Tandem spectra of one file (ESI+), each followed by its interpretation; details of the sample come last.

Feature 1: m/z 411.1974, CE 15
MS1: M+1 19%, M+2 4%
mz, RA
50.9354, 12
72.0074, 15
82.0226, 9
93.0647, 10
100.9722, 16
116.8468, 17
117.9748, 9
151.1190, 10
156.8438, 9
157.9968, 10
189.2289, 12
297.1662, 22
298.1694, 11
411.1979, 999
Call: No confident formula. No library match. It comes off at 7.5 min.

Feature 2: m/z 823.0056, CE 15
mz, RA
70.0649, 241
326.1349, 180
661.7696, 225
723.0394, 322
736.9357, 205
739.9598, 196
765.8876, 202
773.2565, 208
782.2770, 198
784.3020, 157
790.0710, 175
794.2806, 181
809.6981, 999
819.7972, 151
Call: No confident formula. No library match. The spectrum may be mixed. It comes off at 7.3 min.

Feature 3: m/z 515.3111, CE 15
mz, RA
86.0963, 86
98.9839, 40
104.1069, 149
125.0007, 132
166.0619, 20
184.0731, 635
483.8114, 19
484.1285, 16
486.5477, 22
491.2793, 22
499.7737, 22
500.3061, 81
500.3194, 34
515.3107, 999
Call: Reads as multiply charged ion. This ion alone may not settle the call. The spectrum may be mixed. It comes off at 8.3 min.

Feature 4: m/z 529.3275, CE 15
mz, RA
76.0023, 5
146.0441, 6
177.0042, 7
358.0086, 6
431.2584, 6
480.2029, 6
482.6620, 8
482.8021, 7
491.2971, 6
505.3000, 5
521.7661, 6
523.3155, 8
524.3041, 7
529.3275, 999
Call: Ion formula probably C28H50O7P+. This ion alone may not settle the call. The spectrum may be mixed. It comes off at 8.8 min.

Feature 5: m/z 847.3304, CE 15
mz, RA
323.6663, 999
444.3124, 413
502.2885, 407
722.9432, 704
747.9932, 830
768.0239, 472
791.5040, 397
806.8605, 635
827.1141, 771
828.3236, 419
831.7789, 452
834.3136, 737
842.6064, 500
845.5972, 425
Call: No confident formula. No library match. The spectrum may be mixed. It comes off at 7.2 min.

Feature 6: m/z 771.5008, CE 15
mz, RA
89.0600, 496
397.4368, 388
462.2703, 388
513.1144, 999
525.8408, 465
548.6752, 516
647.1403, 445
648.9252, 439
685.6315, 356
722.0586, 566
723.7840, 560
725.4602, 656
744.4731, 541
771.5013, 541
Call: Losses from the precursor: C2H6O to 725.4602. No confident formula. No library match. The spectrum may be mixed. It comes off at 12.8 min.

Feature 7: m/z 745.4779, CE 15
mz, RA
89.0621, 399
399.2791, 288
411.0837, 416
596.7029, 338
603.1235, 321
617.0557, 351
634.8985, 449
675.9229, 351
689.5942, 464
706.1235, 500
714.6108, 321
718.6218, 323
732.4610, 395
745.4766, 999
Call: Ion formula probably C41H71NaO8P+. This ion alone may not settle the call. Much of the strong signal is not assigned to this ion. The spectrum may be mixed. It comes off at 11.4 min.

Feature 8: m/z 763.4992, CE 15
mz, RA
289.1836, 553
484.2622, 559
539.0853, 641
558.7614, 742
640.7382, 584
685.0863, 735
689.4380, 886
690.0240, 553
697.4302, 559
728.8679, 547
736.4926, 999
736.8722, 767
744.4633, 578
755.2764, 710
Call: Ion formula probably C42H72N2O8P+. This ion alone may not settle the call. The spectrum may be mixed. It comes off at 11.9 min.

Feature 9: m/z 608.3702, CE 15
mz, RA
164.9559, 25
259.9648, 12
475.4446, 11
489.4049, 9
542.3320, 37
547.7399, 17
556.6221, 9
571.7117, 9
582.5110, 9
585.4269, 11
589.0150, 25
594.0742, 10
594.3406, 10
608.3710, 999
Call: Reads as multiply charged ion. This ion alone may not settle the call. The spectrum may be mixed. It comes off at 8.0 min.

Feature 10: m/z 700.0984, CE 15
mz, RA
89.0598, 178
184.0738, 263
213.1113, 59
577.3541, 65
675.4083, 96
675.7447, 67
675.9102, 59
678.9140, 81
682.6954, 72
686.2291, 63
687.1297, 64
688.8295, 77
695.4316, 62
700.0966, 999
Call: No confident formula. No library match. The spectrum may be mixed. It comes off at 9.6 min.

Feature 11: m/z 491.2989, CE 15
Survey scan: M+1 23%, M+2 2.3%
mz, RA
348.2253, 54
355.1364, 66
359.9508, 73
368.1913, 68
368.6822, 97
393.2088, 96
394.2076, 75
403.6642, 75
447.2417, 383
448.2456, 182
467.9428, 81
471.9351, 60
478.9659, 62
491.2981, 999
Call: No confident formula. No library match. It comes off at 7.6 min.

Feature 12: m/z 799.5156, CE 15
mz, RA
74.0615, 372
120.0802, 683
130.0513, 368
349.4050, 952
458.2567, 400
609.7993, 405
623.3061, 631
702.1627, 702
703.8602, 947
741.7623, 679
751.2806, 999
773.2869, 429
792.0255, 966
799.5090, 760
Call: No confident formula. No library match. The spectrum may be mixed. It comes off at 7.2 min.

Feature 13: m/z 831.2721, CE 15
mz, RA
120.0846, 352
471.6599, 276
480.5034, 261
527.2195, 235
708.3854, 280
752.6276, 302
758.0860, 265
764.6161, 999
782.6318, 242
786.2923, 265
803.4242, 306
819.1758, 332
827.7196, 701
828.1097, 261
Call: No confident formula. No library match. The spectrum may be mixed. It comes off at 7.2 min.

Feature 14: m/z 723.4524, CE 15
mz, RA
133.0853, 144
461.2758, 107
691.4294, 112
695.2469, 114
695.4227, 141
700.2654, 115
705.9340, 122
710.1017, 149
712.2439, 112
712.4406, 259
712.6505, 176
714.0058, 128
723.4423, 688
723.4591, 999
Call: Reads as multiply charged ion. This ion alone may not settle the call. The spectrum may be mixed. It comes off at 9.7 min.

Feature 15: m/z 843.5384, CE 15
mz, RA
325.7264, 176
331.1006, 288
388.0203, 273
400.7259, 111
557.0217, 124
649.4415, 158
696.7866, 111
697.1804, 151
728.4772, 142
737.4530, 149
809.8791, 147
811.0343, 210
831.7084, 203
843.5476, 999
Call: No confident formula. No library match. The spectrum may be mixed. It comes off at 12.3 min.

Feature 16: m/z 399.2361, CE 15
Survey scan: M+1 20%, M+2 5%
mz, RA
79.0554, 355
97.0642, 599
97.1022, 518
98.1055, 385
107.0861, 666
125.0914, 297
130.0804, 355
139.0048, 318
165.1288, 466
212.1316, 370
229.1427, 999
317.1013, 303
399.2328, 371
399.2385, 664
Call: No confident formula. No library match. It comes off at 7.8 min.

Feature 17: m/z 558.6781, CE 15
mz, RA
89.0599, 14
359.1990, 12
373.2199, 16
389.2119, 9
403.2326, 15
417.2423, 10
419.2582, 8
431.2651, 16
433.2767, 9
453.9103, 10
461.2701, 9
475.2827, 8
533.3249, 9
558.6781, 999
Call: Reads as multiply charged ion. This ion alone may not settle the call. The spectrum may be mixed. It comes off at 8.8 min.

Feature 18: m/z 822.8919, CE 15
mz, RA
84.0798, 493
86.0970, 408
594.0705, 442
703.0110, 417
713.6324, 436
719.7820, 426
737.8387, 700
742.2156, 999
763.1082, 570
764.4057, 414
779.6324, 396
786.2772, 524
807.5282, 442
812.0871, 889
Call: No confident formula. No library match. The spectrum may be mixed. It comes off at 7.2 min.

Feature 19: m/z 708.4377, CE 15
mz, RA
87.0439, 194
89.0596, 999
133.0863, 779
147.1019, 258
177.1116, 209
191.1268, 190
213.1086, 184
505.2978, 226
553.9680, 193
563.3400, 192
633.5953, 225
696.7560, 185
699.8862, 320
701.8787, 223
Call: No confident formula. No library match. The spectrum may be mixed. It comes off at 13.5 min.

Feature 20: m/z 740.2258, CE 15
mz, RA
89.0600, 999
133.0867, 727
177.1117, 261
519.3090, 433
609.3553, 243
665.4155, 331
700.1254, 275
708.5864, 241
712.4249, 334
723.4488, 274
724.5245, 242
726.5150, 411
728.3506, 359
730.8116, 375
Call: No confident formula. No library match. The spectrum may be mixed. It comes off at 13.4 min.

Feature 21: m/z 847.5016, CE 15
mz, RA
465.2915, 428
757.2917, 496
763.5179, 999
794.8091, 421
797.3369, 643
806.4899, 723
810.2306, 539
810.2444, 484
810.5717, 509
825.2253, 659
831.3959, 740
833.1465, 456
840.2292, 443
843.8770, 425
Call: No confident formula. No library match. The spectrum may be mixed. It comes off at 7.3 min.

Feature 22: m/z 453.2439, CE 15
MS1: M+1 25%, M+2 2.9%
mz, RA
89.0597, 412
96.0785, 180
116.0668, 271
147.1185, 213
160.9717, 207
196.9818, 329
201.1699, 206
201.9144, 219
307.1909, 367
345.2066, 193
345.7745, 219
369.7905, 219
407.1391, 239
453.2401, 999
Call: No confident formula. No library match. It comes off at 8.0 min.

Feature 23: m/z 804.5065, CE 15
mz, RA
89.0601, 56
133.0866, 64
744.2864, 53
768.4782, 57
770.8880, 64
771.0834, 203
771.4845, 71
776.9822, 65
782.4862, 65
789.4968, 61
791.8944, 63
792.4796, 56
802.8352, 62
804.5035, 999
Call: No confident formula. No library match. The spectrum may be mixed. It comes off at 9.7 min.

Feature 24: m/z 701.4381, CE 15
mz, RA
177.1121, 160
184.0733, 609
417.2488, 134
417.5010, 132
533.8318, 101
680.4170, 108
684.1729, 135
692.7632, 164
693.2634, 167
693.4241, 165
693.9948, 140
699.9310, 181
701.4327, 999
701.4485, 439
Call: Reads as multiply charged ion. This ion alone may not settle the call. The spectrum may be mixed. It comes off at 9.7 min.

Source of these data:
Instrument: Waters SYNAPT G2-S
